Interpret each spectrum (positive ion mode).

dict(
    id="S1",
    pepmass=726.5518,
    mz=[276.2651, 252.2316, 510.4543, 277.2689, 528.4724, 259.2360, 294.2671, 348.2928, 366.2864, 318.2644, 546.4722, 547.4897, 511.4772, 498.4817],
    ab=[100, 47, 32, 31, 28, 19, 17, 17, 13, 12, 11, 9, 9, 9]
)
Composition C41H76NO9+; not identified further. Some main peaks are unassigned, so the spectrum may be mixed. RT = 8.7 min

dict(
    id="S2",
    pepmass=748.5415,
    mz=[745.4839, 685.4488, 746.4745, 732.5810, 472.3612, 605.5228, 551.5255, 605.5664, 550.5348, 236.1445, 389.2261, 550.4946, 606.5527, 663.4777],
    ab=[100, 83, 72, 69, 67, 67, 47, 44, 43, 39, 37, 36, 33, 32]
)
Ion formula probably C36H78NO14+. This spectrum alone may not be enough to confirm it. RT = 8.7 min

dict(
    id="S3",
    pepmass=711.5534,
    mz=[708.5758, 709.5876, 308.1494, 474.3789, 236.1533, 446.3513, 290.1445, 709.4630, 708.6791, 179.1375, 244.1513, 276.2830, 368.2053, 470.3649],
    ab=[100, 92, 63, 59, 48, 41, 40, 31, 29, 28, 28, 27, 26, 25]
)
Ion formula probably C41H76NO8+. The selected precursor is its M+1 isotope peak. RT = 8.8 min

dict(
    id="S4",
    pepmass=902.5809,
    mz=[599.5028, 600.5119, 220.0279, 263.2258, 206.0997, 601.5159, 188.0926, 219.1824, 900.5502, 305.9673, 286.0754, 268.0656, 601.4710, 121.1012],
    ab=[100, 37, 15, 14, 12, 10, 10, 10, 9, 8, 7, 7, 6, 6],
    label=["C39H67O4+", "C35H71NO4P+", "", "", "", "", "C8H14NO4+", "", "", "", "", "C8H14NO9+", "", "C9H13+"]
)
Ion C47H85NO13P+, likely [M+H]+ of C47H84NO13P; structure open. Likely class: Glycerophospholipids. A better scan would help confirm this. RT = 8.9 min.
Ranked candidates for C47H84NO13P [M+H]+: CCCCCC=CCC=CCCCCCCCC(=O)OCC(COP(=O)(O)OCCNCC1(O)OCC(O)C(O)C1O)OC(=O)CCCCCCCC=CCC=CCCCCC (in silico): 0.20 | other: 0.80

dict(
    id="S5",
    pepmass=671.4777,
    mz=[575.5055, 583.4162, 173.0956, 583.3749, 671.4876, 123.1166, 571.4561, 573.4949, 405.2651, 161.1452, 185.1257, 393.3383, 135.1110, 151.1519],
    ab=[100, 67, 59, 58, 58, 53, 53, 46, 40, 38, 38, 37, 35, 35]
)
Fragments with one fitting formula: 123.1166 C9H15+. Formula: undetermined. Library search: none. RT = 9.0 min

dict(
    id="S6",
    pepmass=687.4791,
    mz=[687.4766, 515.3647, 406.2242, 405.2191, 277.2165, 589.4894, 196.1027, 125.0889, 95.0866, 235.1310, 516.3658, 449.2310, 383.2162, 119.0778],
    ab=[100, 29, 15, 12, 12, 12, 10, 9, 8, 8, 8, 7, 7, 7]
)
Fragments with one fitting formula: 95.0866 C7H11+. Formula: undetermined. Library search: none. RT = 9.0 min

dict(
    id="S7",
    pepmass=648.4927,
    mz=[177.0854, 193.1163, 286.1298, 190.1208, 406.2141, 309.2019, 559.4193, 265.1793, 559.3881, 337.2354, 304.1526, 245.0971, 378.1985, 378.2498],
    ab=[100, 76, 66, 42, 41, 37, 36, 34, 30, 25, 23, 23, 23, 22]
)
Tentative formulas, best first: C37H66N3O6+ (score 0.16, explains 91%). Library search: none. RT = 9.2 min

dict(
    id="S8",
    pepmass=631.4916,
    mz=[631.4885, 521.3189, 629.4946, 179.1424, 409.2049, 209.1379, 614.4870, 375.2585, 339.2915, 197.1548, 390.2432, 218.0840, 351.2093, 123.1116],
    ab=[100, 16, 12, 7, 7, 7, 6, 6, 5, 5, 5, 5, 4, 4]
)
Ion formula probably C39H67O6+. RT = 9.3 min

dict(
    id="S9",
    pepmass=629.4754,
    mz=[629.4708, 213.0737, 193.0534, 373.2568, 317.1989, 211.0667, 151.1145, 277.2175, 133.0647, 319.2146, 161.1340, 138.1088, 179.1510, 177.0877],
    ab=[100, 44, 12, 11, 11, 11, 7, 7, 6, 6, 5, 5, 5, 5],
    label=["C37H66NaO6+ precursor", "", "", "", "", "", "", "C18H29O2+", "C9H9O+", "", "", "", "", "C9H14NaO2+"]
)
Ion formula probably C37H66NaO6+. RT = 9.4 min

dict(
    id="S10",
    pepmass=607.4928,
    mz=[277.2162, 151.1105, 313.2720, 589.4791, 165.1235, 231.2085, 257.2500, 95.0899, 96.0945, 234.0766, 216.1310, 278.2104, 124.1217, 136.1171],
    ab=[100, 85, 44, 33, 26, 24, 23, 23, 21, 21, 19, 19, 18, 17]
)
Ion formula probably C37H67O6+. RT = 9.4 min

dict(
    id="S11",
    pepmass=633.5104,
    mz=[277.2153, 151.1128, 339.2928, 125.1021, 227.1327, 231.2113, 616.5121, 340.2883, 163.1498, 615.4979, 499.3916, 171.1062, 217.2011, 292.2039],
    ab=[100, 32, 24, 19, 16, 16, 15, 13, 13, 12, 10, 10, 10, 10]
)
Ion formula probably C39H69O6+. This spectrum alone may not be enough to confirm it. RT = 9.5 min

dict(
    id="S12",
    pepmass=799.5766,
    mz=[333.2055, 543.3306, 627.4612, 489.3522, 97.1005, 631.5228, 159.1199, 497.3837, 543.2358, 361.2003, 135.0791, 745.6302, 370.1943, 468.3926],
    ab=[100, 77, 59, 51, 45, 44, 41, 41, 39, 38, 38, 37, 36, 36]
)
Fragments with one fitting formula: 97.1005 C7H13+. Formula: undetermined. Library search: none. RT = 9.6 min

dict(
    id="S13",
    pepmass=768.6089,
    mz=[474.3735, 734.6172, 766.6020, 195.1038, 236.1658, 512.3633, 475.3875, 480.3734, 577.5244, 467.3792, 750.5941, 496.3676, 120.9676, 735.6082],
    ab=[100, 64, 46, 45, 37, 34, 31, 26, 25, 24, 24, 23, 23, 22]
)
Losses from the precursor: H2O to 750.5941, H2S to 734.6172. Formula: undetermined. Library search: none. RT = 9.9 min

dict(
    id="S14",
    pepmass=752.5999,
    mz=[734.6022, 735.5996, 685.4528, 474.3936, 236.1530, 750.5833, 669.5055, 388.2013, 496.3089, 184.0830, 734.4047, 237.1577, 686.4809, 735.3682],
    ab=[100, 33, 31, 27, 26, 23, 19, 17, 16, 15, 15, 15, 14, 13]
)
Ion formula probably C44H82NO8+. Some main peaks are unassigned, so the spectrum may be mixed. RT = 10.4 min

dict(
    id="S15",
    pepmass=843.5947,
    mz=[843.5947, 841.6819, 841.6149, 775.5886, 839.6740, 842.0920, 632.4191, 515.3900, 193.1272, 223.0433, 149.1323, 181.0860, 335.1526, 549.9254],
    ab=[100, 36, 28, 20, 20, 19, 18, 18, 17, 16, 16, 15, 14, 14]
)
Fragments with one fitting formula: 149.1323 C11H17+. Formula: undetermined. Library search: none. RT = 10.7 min

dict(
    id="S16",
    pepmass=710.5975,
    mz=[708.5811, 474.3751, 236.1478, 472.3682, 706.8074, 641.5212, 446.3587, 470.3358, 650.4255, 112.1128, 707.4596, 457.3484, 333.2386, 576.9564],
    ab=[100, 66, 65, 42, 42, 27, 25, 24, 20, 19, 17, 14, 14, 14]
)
Ion formula probably C42H80NO7+. A better scan would help confirm this. RT = 10.9 min

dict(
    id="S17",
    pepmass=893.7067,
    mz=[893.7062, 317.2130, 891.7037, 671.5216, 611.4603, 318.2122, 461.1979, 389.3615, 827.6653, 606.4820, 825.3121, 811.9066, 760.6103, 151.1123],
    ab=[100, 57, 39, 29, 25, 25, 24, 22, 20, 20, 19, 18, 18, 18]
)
Fragments with one fitting formula: 151.1123 C10H15O+. Formula: undetermined. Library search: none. RT = 12.0 min

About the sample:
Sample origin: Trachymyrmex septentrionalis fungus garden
Instrument: maXis
Study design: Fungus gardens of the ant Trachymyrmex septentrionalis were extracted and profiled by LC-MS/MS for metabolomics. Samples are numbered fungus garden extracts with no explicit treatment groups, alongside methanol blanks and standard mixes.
Extract: DCM:MeOH 2:1
Method: C18 UHPLC, maXis Q-TOF ESI
Material: fungus garden
Data set: 20180213 NSF FGA metadata MassIVE
Tags: Fungus-growing Ants, Trachymyrmex septentrionalis
MassIVE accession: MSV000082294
